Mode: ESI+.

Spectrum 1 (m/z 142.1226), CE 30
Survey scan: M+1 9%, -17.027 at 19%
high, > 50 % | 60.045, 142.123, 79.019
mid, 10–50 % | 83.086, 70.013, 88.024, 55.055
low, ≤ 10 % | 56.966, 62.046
Tentatively N-Cyclohexylacetamide, CC(=O)NC1CCCCC1 (C8H15NO, [M+H]+). Estimated probability 0.63. It comes off at 8.9 min.
Chance of each structure for C8H15NO [M+H]+: N-Cyclohexylacetamide, CC(=O)NC1CCCCC1 63% | none of these 37%
Assigned peaks: 142.123 = precursor | 83.086 = C6H11+ (C2H5NO lost) | 60.045 = C2H6NO+ (C6H10 lost) | 55.055 = C4H7+ (C4H9NO lost)

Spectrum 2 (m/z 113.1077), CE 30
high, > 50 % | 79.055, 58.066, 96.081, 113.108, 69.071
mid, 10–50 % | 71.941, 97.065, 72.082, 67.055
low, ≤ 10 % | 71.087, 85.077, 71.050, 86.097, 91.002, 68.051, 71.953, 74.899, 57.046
Ion formula C6H13N2+; adduct and structure open. This scan alone may not settle the call. Estimated probability 0.96. The spectrum may be mixed. It comes off at 8.9 min.
Assigned peaks: 113.108 = precursor | 96.081 = C6H10N+ (NH3 lost) | 86.097 = C5H12N+ (HCN lost) | 85.077 = C4H9N2+ (C2H4 lost) | 72.082 = C4H10N+ (C2H3N lost) | 71.087 = C5H11+ (CH2N2 lost) | 69.071 = C5H9+ (CH4N2 lost) | 68.051 = C4H6N+ (C2H7N lost) | 67.055 = C5H7+ (CH6N2 lost) | 58.066 = C3H8N+ (C3H5N lost)

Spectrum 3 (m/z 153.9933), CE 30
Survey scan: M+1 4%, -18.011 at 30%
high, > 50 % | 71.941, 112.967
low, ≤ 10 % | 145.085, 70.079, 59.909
Reads as inorganic or metal-containing ion. Estimated probability 0.65. It comes off at 8.9 min.

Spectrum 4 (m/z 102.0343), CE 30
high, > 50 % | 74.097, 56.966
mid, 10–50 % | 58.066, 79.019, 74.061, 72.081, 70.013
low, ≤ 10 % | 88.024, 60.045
Unknown. The spectrum may be mixed. It comes off at 9.0 min.

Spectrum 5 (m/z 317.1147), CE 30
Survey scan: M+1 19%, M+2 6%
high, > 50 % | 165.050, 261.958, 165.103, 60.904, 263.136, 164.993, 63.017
Ion formula C16H22KO4+; adduct and structure open. Another ion of the same compound would help confirm this. Much of the strong signal is not assigned to this ion. It comes off at 9.0 min.

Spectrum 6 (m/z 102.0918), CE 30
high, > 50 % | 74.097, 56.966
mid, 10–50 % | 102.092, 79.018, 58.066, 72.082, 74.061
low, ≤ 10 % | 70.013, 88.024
Tentative composition C5H12NO+. Estimated probability 0.83. The spectrum may be mixed. It comes off at 9.0 min.
Assigned peaks: 102.092 = precursor | 74.097 = C4H12N+ (CO lost) | 74.061 = C3H8NO+ (C2H4 lost) | 72.082 = C4H10N+ (CH2O lost) | 58.066 = C3H8N+ (C2H4O lost)

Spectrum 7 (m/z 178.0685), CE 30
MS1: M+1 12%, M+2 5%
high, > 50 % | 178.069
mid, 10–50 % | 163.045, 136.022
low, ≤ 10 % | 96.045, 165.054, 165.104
Ion formula C10H12NS+; adduct and structure open. This scan alone may not settle the call. Estimated probability 0.96. It comes off at 9.0 min.
Assigned peaks: 178.069 = precursor | 163.045 = C9H9NS+• | 136.022 = C7H6NS+ (C3H6 lost)

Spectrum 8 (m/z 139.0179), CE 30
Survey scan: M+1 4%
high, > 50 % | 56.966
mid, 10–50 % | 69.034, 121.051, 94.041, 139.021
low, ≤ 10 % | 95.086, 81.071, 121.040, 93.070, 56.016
Not annotated. It comes off at 9.0 min.

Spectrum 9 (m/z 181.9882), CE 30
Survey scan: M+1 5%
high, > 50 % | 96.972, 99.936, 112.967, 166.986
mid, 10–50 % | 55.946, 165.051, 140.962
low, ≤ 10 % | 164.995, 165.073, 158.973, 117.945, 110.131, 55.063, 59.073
Reads as inorganic or metal-containing ion. Estimated probability 0.80. It comes off at 9.0 min.

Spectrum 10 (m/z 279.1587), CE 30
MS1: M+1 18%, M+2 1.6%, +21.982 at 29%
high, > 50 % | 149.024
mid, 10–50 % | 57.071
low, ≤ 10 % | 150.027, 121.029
[M+H]+ of C16H22O4; a weak lead is Dibutyl phthalate, CCCCOC(=O)c1ccccc1C(=O)OCCCC or something close to it. Class: Benzene and substituted derivatives. Estimated probability 0.68. It comes off at 9.0 min.
Chance of each structure for C16H22O4 [M+H]+: Dibutyl phthalate, CCCCOC(=O)c1ccccc1C(=O)OCCCC 68% | Diisobutyl phthalate, CC(C)COC(=O)c1ccccc1C(=O)OCC(C)C 9% | none of these 23%
Assigned peaks: 149.024 = C8H5O3+ (C8H18O lost) | 57.071 = C4H9+

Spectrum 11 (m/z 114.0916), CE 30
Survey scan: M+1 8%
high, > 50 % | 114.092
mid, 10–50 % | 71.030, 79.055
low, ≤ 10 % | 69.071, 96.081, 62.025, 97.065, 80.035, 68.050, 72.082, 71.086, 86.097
Ion formula C6H12NO+; adduct and structure open. Estimated probability 1.00. It comes off at 9.0 min.
Assigned peaks: 114.092 = precursor | 97.065 = C6H9O+ (NH3 lost) | 96.081 = C6H10N+ (H2O lost) | 79.055 = C6H7+ (H2O + NH3 lost) | 69.071 = C5H9+ (CH3NO lost)

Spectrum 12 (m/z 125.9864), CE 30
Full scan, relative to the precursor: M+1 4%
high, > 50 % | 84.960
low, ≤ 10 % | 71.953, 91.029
Reads as calcium adduct ion (CaC3H4NO2+). Estimated probability 0.65. It comes off at 9.0 min.

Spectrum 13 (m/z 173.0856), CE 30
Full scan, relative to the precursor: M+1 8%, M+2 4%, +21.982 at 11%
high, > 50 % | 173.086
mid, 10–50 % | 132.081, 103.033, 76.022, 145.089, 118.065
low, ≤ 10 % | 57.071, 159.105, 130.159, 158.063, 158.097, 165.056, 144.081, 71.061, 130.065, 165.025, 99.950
Tentative composition C6H13N4S+. It comes off at 9.0 min.

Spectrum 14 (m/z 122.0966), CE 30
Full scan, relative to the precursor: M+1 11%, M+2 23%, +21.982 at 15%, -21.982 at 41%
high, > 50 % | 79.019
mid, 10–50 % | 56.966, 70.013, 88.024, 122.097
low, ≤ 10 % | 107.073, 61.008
Ion formula C8H12N+; adduct and structure open. This scan alone may not settle the call. Much of the strong signal is not assigned to this ion. It comes off at 9.0 min.

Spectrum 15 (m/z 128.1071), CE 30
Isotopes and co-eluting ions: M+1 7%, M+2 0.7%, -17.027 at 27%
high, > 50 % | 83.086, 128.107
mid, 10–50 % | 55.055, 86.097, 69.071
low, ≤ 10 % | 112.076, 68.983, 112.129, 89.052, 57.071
Tentatively N-Cyclohexylformamide, O=CNC1CCCCC1 (C7H13NO, [M+H]+). Estimated probability 0.54. It comes off at 9.0 min.
Chance of each structure for C7H13NO [M+H]+: N-Cyclohexylformamide, O=CNC1CCCCC1 54% | Cyclohexanecarboxamide, NC(=O)C1CCCCC1 4% | none of these 42%
Assigned peaks: 128.107 = precursor | 112.076 = C6H10NO+ (CH4 lost) | 86.097 = C5H12N+ (C2H2O lost) | 83.086 = C6H11+ (CH3NO lost) | 69.071 = C5H9+ (C2H5NO lost) | 57.071 = C4H9+ (C3H5NO lost) | 55.055 = C4H7+ (C3H7NO lost)

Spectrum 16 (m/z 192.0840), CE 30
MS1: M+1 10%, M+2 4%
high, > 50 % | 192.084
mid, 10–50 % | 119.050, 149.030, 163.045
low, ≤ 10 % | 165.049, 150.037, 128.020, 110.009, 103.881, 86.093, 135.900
Tentative composition C11H14NS+. The call may need more than this one scan. It comes off at 9.0 min.

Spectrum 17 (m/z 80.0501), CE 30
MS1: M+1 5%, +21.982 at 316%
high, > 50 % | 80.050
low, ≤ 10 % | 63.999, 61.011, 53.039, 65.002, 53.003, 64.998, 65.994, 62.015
Losses from the precursor: HCN to 53.039. Low-mass fragments fit 53.039 C4H5+. It comes off at 9.0 min.

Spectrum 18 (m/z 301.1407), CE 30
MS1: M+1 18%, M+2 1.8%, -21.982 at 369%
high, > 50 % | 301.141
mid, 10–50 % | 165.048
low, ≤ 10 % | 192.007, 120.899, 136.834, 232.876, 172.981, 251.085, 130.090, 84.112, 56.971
Tentative composition C16H22NaO4+. This scan alone may not settle the call. It comes off at 9.0 min.

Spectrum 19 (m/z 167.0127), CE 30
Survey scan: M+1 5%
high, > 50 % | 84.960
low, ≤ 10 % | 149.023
Reads as inorganic or metal-containing ion. Estimated probability 0.80. It comes off at 9.0 min.

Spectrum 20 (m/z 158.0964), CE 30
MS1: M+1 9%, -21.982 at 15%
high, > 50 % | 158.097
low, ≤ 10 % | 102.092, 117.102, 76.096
Tentative composition C11H12N+. This scan alone may not settle the call. It comes off at 9.0 min.

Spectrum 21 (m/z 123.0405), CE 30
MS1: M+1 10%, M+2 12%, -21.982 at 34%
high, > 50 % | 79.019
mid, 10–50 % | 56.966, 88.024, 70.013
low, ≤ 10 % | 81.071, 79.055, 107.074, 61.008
Reads as magnesium adduct ion (MgC4H7N2O+). Estimated probability 0.75. It comes off at 9.0 min.

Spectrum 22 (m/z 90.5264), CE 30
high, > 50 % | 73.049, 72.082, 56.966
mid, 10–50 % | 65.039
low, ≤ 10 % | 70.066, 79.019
Unassigned. It comes off at 9.0 min.

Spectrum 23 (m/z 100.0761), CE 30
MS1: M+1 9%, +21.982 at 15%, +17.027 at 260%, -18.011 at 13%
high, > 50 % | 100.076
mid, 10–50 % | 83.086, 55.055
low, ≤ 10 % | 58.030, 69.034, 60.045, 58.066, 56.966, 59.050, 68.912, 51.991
Tentative composition C5H10NO+. Estimated probability 0.88. It comes off at 9.0 min.
Chance of each structure for C5H9NO [M+H]+: alpha-Valerolactam, CCCC1NC1=O 10% | none of these 90%
Assigned peaks: 100.076 = precursor | 69.034 = C4H5O+ (CH5N lost) | 60.045 = C2H6NO+ (C3H4 lost) | 58.066 = C3H8N+ (C2H2O lost) | 58.030 = C2H4NO+ (C3H6 lost) | 55.055 = C4H7+ (CH3NO lost)

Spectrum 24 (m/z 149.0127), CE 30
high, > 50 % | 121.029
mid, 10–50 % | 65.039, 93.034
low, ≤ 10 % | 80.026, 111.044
Unassigned. The spectrum may be mixed. It comes off at 9.0 min.

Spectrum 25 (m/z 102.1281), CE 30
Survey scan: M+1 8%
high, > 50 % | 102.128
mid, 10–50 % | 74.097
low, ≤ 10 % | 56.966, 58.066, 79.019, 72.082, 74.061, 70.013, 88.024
Ion C6H16N+, likely [M+H]+ of C6H15N; structure open. Class: Organonitrogen compounds. Estimated probability 0.80. It comes off at 9.0 min.
Chance of each structure for C6H15N [M+H]+: Triethylamine, CCN(CC)CC 55% | none of these 45%
Assigned peaks: 102.128 = precursor | 74.097 = C4H12N+ (C2H4 lost) | 72.082 = C4H10N+ (C2H6 lost) | 58.066 = C3H8N+ (C3H8 lost)

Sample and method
Mass spectrometer: Thermo Q Exactive Orbitrap
Method: positive mode, reversed phase
Run type: pooled QC
This injection: chromatography: Reversed phase; Acquity UPLC HSS T3 (150 x 2.1mm,1.8um); material: Cultured cells
Study: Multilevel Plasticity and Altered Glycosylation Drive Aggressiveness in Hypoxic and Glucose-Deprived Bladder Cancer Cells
